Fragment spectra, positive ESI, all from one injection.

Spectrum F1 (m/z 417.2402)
+++ [30-100%]: 81.0703 [C6H9+],95.0856 [C7H11+],98.9843 [H4O4P+],155.0107 [C3H8O5P+],263.2372 [C18H31O+ loss of C3H7O5P]
++ [5-30%]: 67.0546 [C5H7+],107.0858 [C8H11+],109.1014 [C8H13+],121.1014 [C9H13+],123.1164 [C9H15+],135.1174 [C10H15+],137.1329 [C10H17+],149.1328 [C11H17+],245.2264 [C18H29+ loss of C3H9O6P]
+ [0-5%]: 69.0703 [C5H9+],151.1483 [C11H19+],163.1490 [C12H19+],251.8061
Call: Tentative composition C21H38O6P+. Observed at 424 s.
Possible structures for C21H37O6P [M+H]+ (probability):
- CPA(18:2(9Z,12Z)/0:0), CCCCCC=CCC=CCCCCCCCC(=O)OCC1COP(=O)(O)O1 (43%)
- something else (57%)

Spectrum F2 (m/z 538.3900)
+++ [30-100%]: 104.1071 [C5H14NO+],184.0735 [C5H15NO4P+]
++ [5-30%]: 86.0966 [C5H12N+]
+ [0-5%]: 124.9999 [C2H6O4P+],205.0770,508.0187,520.3737,538.3881 [C27H57NO7P+ (precursor)]
Call: A weak lead: LPC 19:0, C27H56NO7P, [M+H]+. Observed at 424 s.

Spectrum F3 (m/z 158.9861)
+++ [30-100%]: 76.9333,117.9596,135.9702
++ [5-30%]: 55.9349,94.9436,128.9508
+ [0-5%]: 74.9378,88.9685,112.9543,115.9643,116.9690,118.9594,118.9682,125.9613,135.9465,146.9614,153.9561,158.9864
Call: Reads as inorganic or metal-containing ion. Observed at 425 s.

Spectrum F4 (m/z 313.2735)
+++ [30-100%]: 57.0704 [C4H9+],71.0858 [C5H11+],85.1014 [C6H13+],95.0856 [C7H11+],227.9358,313.2738 [C19H37O3+ (precursor)]
++ [5-30%]: 55.0548 [C4H7+],57.0339 [C3H5O+],67.0546 [C5H7+],69.0703 [C5H9+],81.0702 [C6H9+],83.0857 [C6H11+],97.1013 [C7H13+],104.1070,109.1014 [C8H13+],181.9303,199.9412,308.9003
Call: Probably MG 16:0, C19H38O4, as [M+H-H2O]+. Observed at 425 s.

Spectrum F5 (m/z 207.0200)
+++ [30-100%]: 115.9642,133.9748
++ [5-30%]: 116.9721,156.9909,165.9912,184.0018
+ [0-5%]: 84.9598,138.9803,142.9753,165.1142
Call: Reads as inorganic or metal-containing ion. A better scan would help confirm this. Observed at 426 s.

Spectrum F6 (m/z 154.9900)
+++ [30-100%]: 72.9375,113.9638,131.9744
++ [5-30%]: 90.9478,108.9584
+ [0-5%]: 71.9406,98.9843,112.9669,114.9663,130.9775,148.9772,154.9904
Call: Reads as inorganic or metal-containing ion. Observed at 427 s.

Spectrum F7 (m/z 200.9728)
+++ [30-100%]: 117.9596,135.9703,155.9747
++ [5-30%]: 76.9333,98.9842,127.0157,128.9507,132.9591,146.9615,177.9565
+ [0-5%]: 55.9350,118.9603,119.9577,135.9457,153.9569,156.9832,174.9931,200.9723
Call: Reads as inorganic or metal-containing ion. Observed at 428 s.

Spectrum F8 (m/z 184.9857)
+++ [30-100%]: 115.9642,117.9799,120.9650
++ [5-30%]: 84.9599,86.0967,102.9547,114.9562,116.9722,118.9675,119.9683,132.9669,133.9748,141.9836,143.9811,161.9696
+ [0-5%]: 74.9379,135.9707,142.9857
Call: Reads as inorganic or metal-containing ion. Observed at 430 s.

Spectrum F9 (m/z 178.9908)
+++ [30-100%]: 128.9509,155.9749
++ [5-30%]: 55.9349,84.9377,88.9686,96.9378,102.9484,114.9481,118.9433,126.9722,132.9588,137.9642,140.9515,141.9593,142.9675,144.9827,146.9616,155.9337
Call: Reads as inorganic or metal-containing ion. Observed at 430 s.

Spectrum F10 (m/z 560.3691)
+++ [30-100%]: 104.1071 [C5H14NO+],501.2946 [C24H47NaO7P+ loss of C3H9N]
++ [5-30%]: 86.0966 [C5H12N+],146.9821 [C2H5NaO4P+]
+ [0-5%]: 71.0855,95.0857,102.8738,105.1101,241.9641,355.3230,560.3755 [C27H56NNaO7P+ (precursor)]
Call: A weak lead: LPC 19:0, C27H56NO7P, [M+Na]+. Observed at 431 s.

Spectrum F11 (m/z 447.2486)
+++ [30-100%]: 134.9819 [CH5NaO4P+],313.2738 [C19H37O3+ loss of CH4NaO4P],447.2491 [C20H41NaO7P+ (precursor)]
++ [5-30%]: 57.0704 [C4H9+],71.0858 [C5H11+],95.0854 [C7H11+],155.0109,183.0420,209.0192 [C4H11NaO6P+],353.2650
+ [0-5%]: 69.0704,81.0701 [C6H9+],85.1015 [C6H13+],98.9842,156.0133,176.9924,184.0455,429.2383 [C20H39NaO6P+ loss of H2O]
Call: Tentatively CCCCCCCCCCCCCCCC(=O)OCC(O)COP(=O)(O)OC or a related isomer (C20H41O7P, [M+Na]+). Observed at 431 s.
Possible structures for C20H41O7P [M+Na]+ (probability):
- CCCCCCCCCCCCCCCC(=O)OCC(O)COP(=O)(O)OC (56%)
- CCCCCCCCCCCCCCCC(=O)OC(CO)COP(=O)(O)OC (in silico) (5%)
- something else (39%)

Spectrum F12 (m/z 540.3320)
+++ [30-100%]: 104.1071 [C5H14NO+],184.0735 [C5H15NO4P+]
++ [5-30%]: 60.0813 [C3H10N+],86.0966 [C5H12N+],88.0393 [C3H6NO2+],105.1103,124.9999 [C2H6O4P+],185.0769,355.3205 [C22H43O3+ loss of C3H8NO6P]
+ [0-5%]: 57.0704,71.0860,87.0997,102.0553,106.0500,155.0105,186.0789,356.3248,521.3839
Call: Ion C25H51NO9P+, likely [M+H]+ of C25H50NO9P; structure open. Observed at 432 s.

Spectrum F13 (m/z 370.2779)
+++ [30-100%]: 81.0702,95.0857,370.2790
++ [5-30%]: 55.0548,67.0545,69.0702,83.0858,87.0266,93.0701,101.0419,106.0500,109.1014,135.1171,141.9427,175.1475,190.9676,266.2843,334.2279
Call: By mass alone: 135.1171 C10H15+, 109.1014 C8H13+, 106.0500 C3H8NO3+, 95.0857 C7H11+, 93.0701 C7H9+, 83.0858 C6H11+, 81.0702 C6H9+, 69.0702 C5H9+, 67.0545 C5H7+, 55.0548 C4H7+. Formula: undetermined. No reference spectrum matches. Observed at 432 s.

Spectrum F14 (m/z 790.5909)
+++ [30-100%]: 86.0967,89.0598 [C4H9O2+],133.0861 [C6H13O3+]
++ [5-30%]: 70.0654,72.0811,78.9485,87.0443 [C4H7O2+],120.0808,129.1028,177.1130 [C8H17O4+],184.0736,299.7149,302.9442,397.2668
+ [0-5%]: 63.9629
Call: Tentative composition C39H84NO14+. Observed at 433 s.

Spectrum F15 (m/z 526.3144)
+++ [30-100%]: 88.0394 [C3H6NO2+],106.0500 [C3H8NO3+],155.0106 [C3H8O5P+],341.3055 [C21H41O3+ loss of C3H8NO6P]
++ [5-30%]: 57.0704 [C4H9+],60.0449 [C2H6NO+],71.0859 [C5H11+],81.0701 [C6H9+],85.1014 [C6H13+],95.0856 [C7H11+],97.1013 [C7H13+],98.9842 [H4O4P+],104.1071 [C5H14NO+],109.1012 [C8H13+],173.0212 [C3H10O6P+],342.3089,354.3008 [C21H40NO3+ loss of C3H9O6P],421.2719 [C21H42O6P+ loss of C3H7NO3]
Call: A weak lead: LPS 18:0, C24H48NO9P, [M+H]+. Observed at 433 s.

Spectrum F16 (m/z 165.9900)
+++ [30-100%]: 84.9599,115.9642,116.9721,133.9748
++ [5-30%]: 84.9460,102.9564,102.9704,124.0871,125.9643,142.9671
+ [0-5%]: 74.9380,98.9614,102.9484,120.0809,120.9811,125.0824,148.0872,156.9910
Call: Reads as inorganic or metal-containing ion. Observed at 435 s.

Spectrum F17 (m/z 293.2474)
+++ [30-100%]: 67.0547 [C5H7+],81.0701 [C6H9+],95.0856 [C7H11+ loss of C12H22O2],109.1013 [C8H13+ loss of C11H20O2]
++ [5-30%]: 69.0703 [C5H9+],83.0858 [C6H11+],93.0700 [C7H9+],107.0857 [C8H11+ loss of C11H22O2],121.1012 [C9H13+ loss of C10H20O2],123.1169 [C9H15+ loss of C10H18O2],131.0858 [C10H11+ loss of C9H22O2],135.1170 [C10H15+ loss of C9H18O2],137.1326 [C10H17+ loss of C9H16O2],149.1326 [C11H17+ loss of C8H16O2],173.1328,243.2107 [C18H27+ loss of CH6O2],261.2217 [C18H29O+ loss of CH4O],293.2483 [C19H33O2+ (precursor)]
Call: A weak lead: FA 18:3 methyl ester, C19H32O2, [M+H]+. Observed at 435 s.

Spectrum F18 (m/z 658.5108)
+++ [30-100%]: 89.0598 [C4H9O2+],133.0861 [C6H13O3+]
++ [5-30%]: 87.0443 [C4H7O2+],177.1126 [C8H17O4+]
+ [0-5%]: 52.9324,57.0704,90.0631,104.0582,116.9673,160.0455,385.9146,436.0413,459.2787 [C20H43O11+ loss of C13H29N],528.0568
Call: Ion C33H72NO11+, likely [M+NH4]+ of C33H68O11; structure open. Observed at 435 s.
Possible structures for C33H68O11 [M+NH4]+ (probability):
- C13-Alcohol-10-ethoxylate, CCCCCCCCCCCCCOCCOCCOCCOCCOCCOCCOCCOCCOCCOCCO (23%)
- CCCCCCCCCCCC(C)OCCOCCOCCOCCOCCOCCOCCOCCOCCOCCO (20%)
- CC(C)CCCCCCCCCCOCCOCCOCCOCCOCCOCCOCCOCCOCCOCCO (5%)
- something else (52%)

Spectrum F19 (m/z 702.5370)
+++ [30-100%]: 89.0598 [C4H9O2+],133.0860 [C6H13O3+]
++ [5-30%]: 86.0966,177.1126 [C8H17O4+],184.0738 [C9H12O4+•]
+ [0-5%]: 55.9588,70.0653,72.0812,84.0230,84.0807,87.0442,122.8667,453.3549,503.3102
Call: Ion C35H76NO12+, likely [M+NH4]+ of C35H72O12; structure open. Likely class: Organooxygen compounds. Observed at 436 s.
Possible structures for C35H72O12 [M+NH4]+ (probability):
- CCCCCCCCCCCCCOCCOCCOCCOCCOCCOCCOCCOCCOCCOCCOCCO (46%)
- CC(C)CCCCCCCCCCOCCOCCOCCOCCOCCOCCOCCOCCOCCOCCOCCO (4%)
- something else (50%)

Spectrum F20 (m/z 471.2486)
+++ [30-100%]: 134.9819 [CH5NaO4P+],471.2491 [C22H41NaO7P+ (precursor)]
++ [5-30%]: 58.9671,81.0700 [C6H9+],337.2740 [C21H37O3+ loss of CH4NaO4P],377.2689,438.2073
Call: Tentatively CCCCCC=CCC=CCCCCCCCC(=O)OCC(O)COP(=O)(O)OC or a related isomer (C22H41O7P, [M+Na]+). Observed at 436 s.
Possible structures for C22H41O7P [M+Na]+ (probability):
- CCCCCC=CCC=CCCCCCCCC(=O)OCC(O)COP(=O)(O)OC (52%)
- CCCCCC=CCC=CCCCCCCCC(=O)OC(CO)COP(=O)(O)OC (in silico) (6%)
- something else (42%)

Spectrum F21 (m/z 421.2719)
+++ [30-100%]: 123.0443 [C7H7O2+],136.0759,155.0105 [C3H8O5P+],165.0544 [C9H9O3+],182.0818
++ [5-30%]: 57.0704 [C4H9+],71.0859 [C5H11+],81.0700 [C6H9+],83.0857 [C6H11+],85.1015 [C6H13+],95.0857 [C7H11+],97.1010 [C7H13+],98.9844 [H4O4P+],137.0791,183.0415 [C5H12O5P+],183.0849,389.3072
Call: Tentative composition C21H42O6P+. May be an in-source fragment. Observed at 439 s.

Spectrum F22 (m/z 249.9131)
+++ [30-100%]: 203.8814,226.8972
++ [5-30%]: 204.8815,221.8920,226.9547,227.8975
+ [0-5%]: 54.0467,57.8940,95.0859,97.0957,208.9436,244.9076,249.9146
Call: Reads as inorganic or metal-containing ion. Observed at 441 s.

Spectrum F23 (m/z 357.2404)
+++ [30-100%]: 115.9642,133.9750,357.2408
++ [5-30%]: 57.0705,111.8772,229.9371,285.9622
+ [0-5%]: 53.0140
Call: Tentative composition C21H34NaO3+. This ion alone may not settle the call. Observed at 441 s.

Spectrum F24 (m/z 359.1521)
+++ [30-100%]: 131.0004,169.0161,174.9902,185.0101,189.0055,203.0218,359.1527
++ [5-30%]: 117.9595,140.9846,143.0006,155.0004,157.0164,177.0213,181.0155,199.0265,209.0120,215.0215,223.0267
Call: Reads as metal adduct ion. Observed at 445 s.

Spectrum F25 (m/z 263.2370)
+++ [30-100%]: 67.0546 [C5H7+ loss of C13H24O],81.0702 [C6H9+ loss of C12H22O],95.0857 [C7H11+ loss of C11H20O],109.1013 [C8H13+ loss of C10H18O],245.2276 [C18H29+ loss of H2O],263.2368 [C18H31O+ (precursor)]
++ [5-30%]: 69.0703 [C5H9+ loss of C13H22O],79.0546 [C6H7+ loss of C12H24O],93.0700 [C7H9+ loss of C11H22O],107.0855 [C8H11+ loss of C10H20O],119.0855 [C9H11+ loss of C9H20O],121.1013 [C9H13+ loss of C9H18O],123.1168 [C9H15+ loss of C9H16O],133.1014 [C10H13+ loss of C8H18O],135.1168 [C10H15+ loss of C8H16O],137.1325 [C10H17+ loss of C8H14O],149.1328 [C11H17+ loss of C7H14O],175.1487 [C13H19+ loss of C5H12O]
Call: Ion formula C18H31O+; adduct and structure open. Observed at 446 s.

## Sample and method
Organism: Mus musculus
Acquired on: Q Exactive
Preparation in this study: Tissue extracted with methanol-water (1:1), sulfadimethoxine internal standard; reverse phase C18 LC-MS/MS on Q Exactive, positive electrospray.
Extract: methanol-water (1:1)
Material: jejunum
Method: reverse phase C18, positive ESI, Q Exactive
Title: ABX 3D Mouse Plates 1-16
MassIVE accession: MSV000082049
